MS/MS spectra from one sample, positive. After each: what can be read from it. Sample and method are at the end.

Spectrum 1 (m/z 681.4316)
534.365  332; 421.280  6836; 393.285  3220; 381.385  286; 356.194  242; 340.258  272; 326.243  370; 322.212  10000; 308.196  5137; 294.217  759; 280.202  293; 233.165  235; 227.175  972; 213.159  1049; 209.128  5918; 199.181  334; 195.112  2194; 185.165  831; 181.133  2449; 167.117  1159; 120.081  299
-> Best ion formula, uncertain: C37H57N6O6+. Confidence 0.61. Observed at 2.2 min.
Fragment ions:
m/z 167.117 C9H15N2O+
m/z 181.133 C10H17N2O+
m/z 185.165 C10H21N2O+
m/z 195.112 C10H15N2O2+
m/z 209.128 C11H17N2O2+
m/z 213.159 C11H21N2O2+
m/z 227.175 C12H23N2O2+
m/z 294.217 C16H28N3O2+
m/z 308.196 C16H26N3O3+
m/z 322.212 C17H28N3O3+
m/z 393.285 C21H37N4O3+
m/z 421.280 C22H37N4O4+

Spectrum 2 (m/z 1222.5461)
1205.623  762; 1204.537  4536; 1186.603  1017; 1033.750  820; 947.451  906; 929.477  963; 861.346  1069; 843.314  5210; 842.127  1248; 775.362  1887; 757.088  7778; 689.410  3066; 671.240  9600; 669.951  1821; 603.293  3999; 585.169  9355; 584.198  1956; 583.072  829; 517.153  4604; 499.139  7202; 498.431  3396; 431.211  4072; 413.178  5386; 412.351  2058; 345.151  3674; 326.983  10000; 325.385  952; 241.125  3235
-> Best ion formula, uncertain: C56H88NO28+. Another ion of the same compound would help confirm this. Confidence 0.66. Observed at 2.5 min.
Fragment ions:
m/z 326.983 C8H7O14+
m/z 345.151 C26H19N+•
m/z 413.178 C20H29O9+
m/z 431.211 C17H35O12+
m/z 498.431 C33H56NO2+
m/z 499.139 C29H23O8+
m/z 517.153 C22H29O14+
m/z 775.362 C36H57NO17+•
m/z 947.451 C38H75O26+
m/z 1204.537 C56H86NO27+ (loss of H2O)

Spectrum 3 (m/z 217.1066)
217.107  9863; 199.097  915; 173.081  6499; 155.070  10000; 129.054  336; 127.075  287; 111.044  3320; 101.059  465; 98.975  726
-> Best ion formula, uncertain: C10H17O5+. The call may need more than this one scan. Confidence 0.71. Observed at 2.9 min.
Ranked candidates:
Lactone G (AA-DEG), O=C1CCCCC(=O)OCCOCCO1 as [M+H]+: 0.27
bis(2-hydroxyethyl) hexanedioate, O=C(CCCCC(=O)OCCO)OCCO as [M+H-H2O]+: 0.11
not listed: 0.62
Fragment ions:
m/z 101.059 C5H9O2+
m/z 111.044 C6H7O2+
m/z 155.070 C8H11O3+ (loss of C2H6O2)
m/z 173.081 C8H13O4+ (loss of C2H4O)
m/z 199.097 C10H15O4+ (loss of H2O)
m/z 217.107 precursor

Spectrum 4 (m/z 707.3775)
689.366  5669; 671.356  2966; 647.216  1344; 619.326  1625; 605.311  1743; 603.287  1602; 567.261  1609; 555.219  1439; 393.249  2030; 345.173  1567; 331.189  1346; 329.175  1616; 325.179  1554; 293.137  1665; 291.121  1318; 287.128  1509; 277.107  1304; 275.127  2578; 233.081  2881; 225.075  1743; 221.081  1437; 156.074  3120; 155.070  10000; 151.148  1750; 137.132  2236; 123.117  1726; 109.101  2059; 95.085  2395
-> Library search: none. Formula candidates: C40H50F3N4O4+ 0.90. The first would be C40H49F3N4O4 as [M+H]+. Under C40H50F3N4O4+: fragments: 689.366 C40H48F3N4O3+, 671.356 C40H46F3N4O2+, 619.326 C36H42F3N4O2+, 605.311 C35H40F3N4O2+, 555.219 C29H30F3N4O4+, 277.107 C16H13N4O+, 155.070 C8H11O3+, 151.148 C11H19+, 137.132 C10H17+, 123.117 C9H15+, 109.101 C8H13+, 95.085 C7H11+. Mass differences fit H2O to 689.366, 2 H2O to 671.356. Observed at 4.1 min.

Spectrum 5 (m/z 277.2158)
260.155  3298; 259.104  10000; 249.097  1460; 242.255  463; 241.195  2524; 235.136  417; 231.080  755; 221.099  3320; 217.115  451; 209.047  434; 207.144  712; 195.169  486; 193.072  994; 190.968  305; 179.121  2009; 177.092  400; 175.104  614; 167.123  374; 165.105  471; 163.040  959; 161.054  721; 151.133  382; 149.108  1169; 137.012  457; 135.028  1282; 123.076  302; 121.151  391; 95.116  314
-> The ion is C18H29O2+. A better scan would help confirm this. Some main peaks are unassigned, so the spectrum may be mixed. Observed at 5.3 min.

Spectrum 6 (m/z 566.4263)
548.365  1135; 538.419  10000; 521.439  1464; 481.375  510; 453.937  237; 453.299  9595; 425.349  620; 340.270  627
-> The ion is C30H56N5O5+. A better scan would help confirm this. Observed at 6.0 min.

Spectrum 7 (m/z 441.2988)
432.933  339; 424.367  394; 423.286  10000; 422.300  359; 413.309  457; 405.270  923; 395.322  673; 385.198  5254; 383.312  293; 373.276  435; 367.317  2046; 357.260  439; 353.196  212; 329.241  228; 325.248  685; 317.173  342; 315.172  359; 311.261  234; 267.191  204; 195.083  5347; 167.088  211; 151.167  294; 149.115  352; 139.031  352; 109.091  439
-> Best ion formula, uncertain: C28H41O4+. Some main peaks are unassigned, so the spectrum may be mixed. Observed at 6.1 min.

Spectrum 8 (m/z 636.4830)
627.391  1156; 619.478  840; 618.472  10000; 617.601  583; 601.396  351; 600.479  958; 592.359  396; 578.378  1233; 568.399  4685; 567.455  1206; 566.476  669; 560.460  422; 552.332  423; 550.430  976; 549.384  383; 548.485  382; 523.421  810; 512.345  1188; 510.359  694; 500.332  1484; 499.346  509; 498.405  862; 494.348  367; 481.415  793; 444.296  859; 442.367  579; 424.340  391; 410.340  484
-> Best ion formula, uncertain: C37H66NO7+. Observed at 9.0 min.

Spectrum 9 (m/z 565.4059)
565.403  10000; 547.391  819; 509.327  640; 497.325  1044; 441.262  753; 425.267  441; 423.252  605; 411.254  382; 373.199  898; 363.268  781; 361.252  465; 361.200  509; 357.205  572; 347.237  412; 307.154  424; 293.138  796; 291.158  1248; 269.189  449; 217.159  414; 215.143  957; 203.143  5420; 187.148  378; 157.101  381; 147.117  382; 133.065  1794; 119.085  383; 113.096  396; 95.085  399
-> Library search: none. No confident formula. Low-mass fragments fit 157.101 C12H13+, 147.117 C11H15+, 119.085 C9H11+, 113.096 C7H13O+, 95.085 C7H11+. Observed at 13.9 min.

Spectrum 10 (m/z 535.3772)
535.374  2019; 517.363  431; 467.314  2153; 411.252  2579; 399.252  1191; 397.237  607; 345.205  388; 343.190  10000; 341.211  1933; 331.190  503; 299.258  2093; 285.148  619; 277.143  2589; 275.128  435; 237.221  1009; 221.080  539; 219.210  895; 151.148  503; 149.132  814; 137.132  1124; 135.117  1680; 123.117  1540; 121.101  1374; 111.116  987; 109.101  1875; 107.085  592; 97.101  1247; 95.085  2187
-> Best ion formula, uncertain: C35H51O4+. Class: Prenol lipids. Confidence 0.76. Observed at 14.7 min.
Fragment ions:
m/z 95.085 C7H11+
m/z 97.101 C7H13+
m/z 107.085 C8H11+
m/z 109.101 C8H13+
m/z 111.116 C8H15+
m/z 121.101 C9H13+
m/z 123.117 C9H15+
m/z 135.117 C10H15+
m/z 137.132 C10H17+
m/z 149.132 C11H17+
m/z 151.148 C11H19+
m/z 219.210 C16H27+
m/z 221.080 C12H13O4+
m/z 237.221 C16H29O+
m/z 275.128 C16H19O4+
m/z 277.143 C16H21O4+
m/z 285.148 C18H21O3+
m/z 299.258 C18H35O3+
m/z 331.190 C20H27O4+
m/z 341.211 C22H29O3+
m/z 343.190 C21H27O4+
m/z 397.237 C25H33O4+
m/z 399.252 C25H35O4+
m/z 411.252 C26H35O4+
m/z 467.314 C30H43O4+ (loss of C5H8)
m/z 535.374 precursor

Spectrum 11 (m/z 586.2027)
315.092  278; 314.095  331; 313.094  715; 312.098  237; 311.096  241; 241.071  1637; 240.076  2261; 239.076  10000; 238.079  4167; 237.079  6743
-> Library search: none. Formula candidates: C31H33NNaO9+ 0.08. Observed at 14.8 min.

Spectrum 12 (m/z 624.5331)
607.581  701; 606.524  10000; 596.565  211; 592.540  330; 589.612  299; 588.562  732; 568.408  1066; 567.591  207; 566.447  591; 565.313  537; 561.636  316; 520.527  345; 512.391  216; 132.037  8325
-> Best ion formula, uncertain: C41H70NO3+. Confidence 0.56. Observed at 15.2 min.
Fragment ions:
m/z 606.524 C41H68NO2+ (loss of H2O)

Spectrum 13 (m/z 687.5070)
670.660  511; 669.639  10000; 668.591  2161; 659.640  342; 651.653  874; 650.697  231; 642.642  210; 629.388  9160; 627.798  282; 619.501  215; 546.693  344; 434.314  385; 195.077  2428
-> Likely inorganic or metal-containing ion. Confidence 0.65. Observed at 17.8 min.

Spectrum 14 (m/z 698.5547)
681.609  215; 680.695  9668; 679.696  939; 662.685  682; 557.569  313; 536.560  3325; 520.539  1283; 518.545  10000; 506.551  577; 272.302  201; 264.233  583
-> Likely inorganic or metal-containing ion. Confidence 0.80. Observed at 18.9 min.

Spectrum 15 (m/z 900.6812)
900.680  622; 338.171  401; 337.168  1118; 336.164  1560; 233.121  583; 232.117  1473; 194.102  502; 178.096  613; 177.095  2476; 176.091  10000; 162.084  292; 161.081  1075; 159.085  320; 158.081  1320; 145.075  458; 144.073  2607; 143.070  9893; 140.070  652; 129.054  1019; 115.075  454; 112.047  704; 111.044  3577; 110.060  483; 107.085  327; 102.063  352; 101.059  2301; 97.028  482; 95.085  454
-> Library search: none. No confident formula. Low-mass fragments fit 143.070 C7H11O3+, 140.070 C7H10NO2+, 129.054 C6H9O3+. Observed at 20.6 min.

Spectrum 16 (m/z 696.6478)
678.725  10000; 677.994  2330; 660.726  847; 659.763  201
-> Best ion formula, uncertain: C43H86NO5+. Some main peaks are unassigned, so the spectrum may be mixed. Observed at 24.1 min.

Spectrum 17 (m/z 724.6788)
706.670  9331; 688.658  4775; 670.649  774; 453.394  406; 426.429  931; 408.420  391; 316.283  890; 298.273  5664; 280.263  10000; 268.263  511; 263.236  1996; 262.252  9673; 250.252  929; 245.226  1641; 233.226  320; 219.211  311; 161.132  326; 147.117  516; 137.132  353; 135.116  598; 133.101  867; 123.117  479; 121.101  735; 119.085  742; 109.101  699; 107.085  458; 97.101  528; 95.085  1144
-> Likely the lipid Cer 45:1;O4 (C45H89NO5, [M+H]+). Confidence 0.79. Observed at 25.6 min.
Fragment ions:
m/z 95.085 C7H11+
m/z 97.101 C7H13+
m/z 107.085 C8H11+
m/z 109.101 C8H13+
m/z 119.085 C9H11+
m/z 121.101 C9H13+
m/z 123.117 C9H15+
m/z 133.101 C10H13+
m/z 135.116 C10H15+
m/z 147.117 C11H15+
m/z 245.226 C18H29+
m/z 250.252 C17H32N+
m/z 262.252 C18H32N+
m/z 263.236 C18H31O+
m/z 268.263 C17H34NO+
m/z 280.263 C18H34NO+
m/z 298.273 C18H36NO2+
m/z 316.283 C18H38NO3+
m/z 426.429 C27H56NO2+
m/z 453.394 C28H53O4+
m/z 670.649 C45H84NO2+ (loss of 3 H2O)
m/z 688.658 C45H86NO3+ (loss of 2 H2O)
m/z 706.670 C45H88NO4+ (loss of H2O)

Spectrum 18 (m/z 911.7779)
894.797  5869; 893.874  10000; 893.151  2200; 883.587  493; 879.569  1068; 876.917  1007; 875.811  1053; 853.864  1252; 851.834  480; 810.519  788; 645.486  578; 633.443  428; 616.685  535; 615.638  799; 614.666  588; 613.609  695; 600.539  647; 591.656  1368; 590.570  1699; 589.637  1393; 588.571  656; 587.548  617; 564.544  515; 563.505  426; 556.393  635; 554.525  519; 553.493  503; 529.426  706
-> Best ion formula, uncertain: C57H103N2O6+. Another ion of the same compound would help confirm this. Observed at 27.2 min.

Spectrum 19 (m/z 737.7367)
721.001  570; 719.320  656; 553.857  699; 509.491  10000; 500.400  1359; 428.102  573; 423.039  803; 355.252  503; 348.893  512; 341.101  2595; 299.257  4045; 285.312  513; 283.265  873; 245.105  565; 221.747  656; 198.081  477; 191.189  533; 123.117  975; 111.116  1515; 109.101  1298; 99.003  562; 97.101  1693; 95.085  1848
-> Best ion formula, uncertain: C48H97O4+. A better scan would help confirm this. Confidence 0.78. Observed at 29.1 min.
Fragment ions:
m/z 95.085 C7H11+
m/z 97.101 C7H13+
m/z 109.101 C8H13+
m/z 111.116 C8H15+
m/z 123.117 C9H15+
m/z 299.257 C18H35O3+
m/z 509.491 C33H65O3+

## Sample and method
Source given for the study: soil microbial community
Mass spectrometer: LTQ Orbitrap Velos Pro
Study design: Arid grassland soil was dried at 45 C for 7 days to simulate summer drought, then wet to 19% water content. The soil lipidome was profiled over the first 180 min after wet-up, compared with the dry soil at 0 min.
Sample: time: 10 min after wet-up; method: LC-MS/MS positive mode, reversed-phase lipidomics; material: arid grassland soil; treatment: rewetting with water to 19% gravimetric water
Study: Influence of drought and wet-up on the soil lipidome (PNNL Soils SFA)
Keywords: soil lipidomics, drought, wet-up
